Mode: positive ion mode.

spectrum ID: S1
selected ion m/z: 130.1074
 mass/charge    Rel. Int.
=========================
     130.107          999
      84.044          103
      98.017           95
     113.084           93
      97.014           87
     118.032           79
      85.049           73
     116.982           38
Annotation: Losses from the precursor: C2H7N to 85.049. Tentative composition C4H12N5+. Eluted at 0.7 min.

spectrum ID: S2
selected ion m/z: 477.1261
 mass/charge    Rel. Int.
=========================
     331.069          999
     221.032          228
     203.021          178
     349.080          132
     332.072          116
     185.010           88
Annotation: Reads as metal adduct ion. Eluted at 0.8 min.

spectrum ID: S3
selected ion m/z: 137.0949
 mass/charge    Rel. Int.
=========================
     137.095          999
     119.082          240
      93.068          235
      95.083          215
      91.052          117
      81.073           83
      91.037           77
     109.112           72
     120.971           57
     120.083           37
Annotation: Losses from the precursor: C2H2O to 95.083, C2H6O to 91.052. Ion formula C9H13O+; adduct and structure open. A better scan would help confirm this. Eluted at 1.1 min.

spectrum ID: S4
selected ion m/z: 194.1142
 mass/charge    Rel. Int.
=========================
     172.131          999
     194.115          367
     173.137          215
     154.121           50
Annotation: Ion formula C9H17NNaO2+; adduct and structure open. Another ion of the same compound would help confirm this. Much of the strong signal is not assigned to this ion. Eluted at 1.1 min.

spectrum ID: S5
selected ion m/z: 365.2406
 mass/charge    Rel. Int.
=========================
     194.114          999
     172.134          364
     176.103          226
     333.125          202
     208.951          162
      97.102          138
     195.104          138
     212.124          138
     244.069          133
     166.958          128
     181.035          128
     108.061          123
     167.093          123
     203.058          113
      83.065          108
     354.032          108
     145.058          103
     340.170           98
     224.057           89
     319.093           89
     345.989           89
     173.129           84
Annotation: [2M+Na]+ of C9H17NO2, probably gabapentin, NCC1(CC(=O)O)CCCCC1. Another ion of the same compound would help confirm this. Eluted at 1.1 min.

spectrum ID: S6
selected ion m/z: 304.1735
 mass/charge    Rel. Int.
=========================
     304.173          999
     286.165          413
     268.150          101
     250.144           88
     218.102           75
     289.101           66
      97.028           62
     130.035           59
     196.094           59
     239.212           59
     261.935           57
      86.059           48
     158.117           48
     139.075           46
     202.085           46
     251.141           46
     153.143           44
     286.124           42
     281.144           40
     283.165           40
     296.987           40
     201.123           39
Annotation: Losses from the precursor: 2 H2O to 268.150, C6H10O4 to 158.117. Tentative composition C14H26NO6+. A better scan would help confirm this. Eluted at 1.6 min.
Chance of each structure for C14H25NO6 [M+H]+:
- 19% CC(C)CC1CC(=O)N(CC2(O)OCC(O)C(O)C2O)C1
- 81% something else

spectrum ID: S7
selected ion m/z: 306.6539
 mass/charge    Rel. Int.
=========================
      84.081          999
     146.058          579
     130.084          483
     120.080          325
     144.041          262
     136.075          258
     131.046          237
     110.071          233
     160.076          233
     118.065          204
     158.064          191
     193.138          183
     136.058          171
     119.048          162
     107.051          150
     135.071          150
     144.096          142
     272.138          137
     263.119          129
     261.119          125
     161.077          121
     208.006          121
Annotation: Fragments with one fitting formula: 84.081 C5H10N+. Formula: undetermined. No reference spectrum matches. Eluted at 2.5 min.

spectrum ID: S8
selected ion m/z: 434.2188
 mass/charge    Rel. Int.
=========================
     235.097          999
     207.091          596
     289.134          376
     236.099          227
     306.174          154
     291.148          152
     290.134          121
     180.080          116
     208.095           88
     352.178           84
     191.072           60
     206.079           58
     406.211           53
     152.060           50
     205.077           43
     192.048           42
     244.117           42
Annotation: Ion formula C24H28N5O3+; adduct and structure open. Eluted at 3.5 min.
Chance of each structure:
- 30% Valeryl-4-hydroxyvalsartan, CC(O)CCC(=O)N(Cc1ccc(-c2ccccc2-c2nn[nH]n2)cc1)C(C(=O)O)C(C)C as [M+H-H2O]+
- 27% C=CCCC(=O)N(Cc1ccc(-c2ccccc2-c2nn[nH]n2)cc1)C(C(=O)O)C(C)C as [M+H]+
- 43% something else

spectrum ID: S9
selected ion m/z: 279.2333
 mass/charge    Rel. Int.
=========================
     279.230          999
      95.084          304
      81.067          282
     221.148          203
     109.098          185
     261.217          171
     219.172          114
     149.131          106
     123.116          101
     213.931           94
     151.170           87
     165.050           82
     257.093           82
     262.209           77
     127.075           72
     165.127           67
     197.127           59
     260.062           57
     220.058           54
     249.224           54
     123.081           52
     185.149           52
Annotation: Losses from the precursor: CH2O to 249.224. Fragments: 261.217 C18H29O+, 219.172 C15H23O+, 149.131 C11H17+, 95.084 C7H11+. Tentative composition C18H31O2+. Eluted at 4.8 min.

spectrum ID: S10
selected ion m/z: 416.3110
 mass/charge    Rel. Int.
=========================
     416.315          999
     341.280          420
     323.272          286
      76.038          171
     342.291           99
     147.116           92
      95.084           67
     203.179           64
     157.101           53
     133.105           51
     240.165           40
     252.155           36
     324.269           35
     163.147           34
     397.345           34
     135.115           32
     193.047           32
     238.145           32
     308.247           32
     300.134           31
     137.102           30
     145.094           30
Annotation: Losses from the precursor: C2H5NO2 to 341.280. Fragments with one fitting formula: 157.101 C12H13+, 76.038 C2H6NO2+. Formula: undetermined. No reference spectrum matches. Eluted at 7.6 min.

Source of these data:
Source: Homo sapiens
Acquired on: maXis
Sample: material: feces; extract: methanol-water (1:1); clinical group: liver cirrhosis; method: reverse phase C18, ESI positive, maXis II
Data set: twin study
